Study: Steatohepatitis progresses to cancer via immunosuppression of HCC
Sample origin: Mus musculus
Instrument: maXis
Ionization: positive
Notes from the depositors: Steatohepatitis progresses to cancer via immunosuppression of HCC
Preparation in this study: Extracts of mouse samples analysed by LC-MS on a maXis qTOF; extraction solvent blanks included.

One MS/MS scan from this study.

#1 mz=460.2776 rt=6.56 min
large [over 20%] at m/z 279.228; 297.244 [C18H33O3+ loss of C5H9NO3S]; 458.342; 280.232; 414.268 [C22H40NO4S+ loss of CH2O2]; 169.126; 193.090 [C8H17O3S+]; 130.050 [C5H8NO3+]; 133.101 [C10H13+]; 458.250; 122.027 [C3H8NO2S+]; 160.038 [C9H6NO2+]; 164.040; 442.263 [C23H40NO5S+ loss of H2O]; 135.115; 354.241 [C23H32NO2+ loss of H10O4S]; 298.248; 460.274 [C23H42NO6S+ (precursor)]; 233.233; 261.188 [C14H29O2S+ loss of C9H13NO4]; 295.224 [C18H31O3+ loss of C5H11NO3S]; 201.918.
small [up to 20%] at m/z 109.100 [C8H13+]; 170.126; 125.098; 195.032 [C6H11O5S+]; 353.273; 444.281; 175.148 [C13H19+]; 324.673; 396.233; 203.107 [C13H15O2+]; 255.146; 417.435; 441.340; 457.278.
Assignment: Tentative composition C23H42NO6S+. A better scan would help confirm this. Estimated probability 0.81.
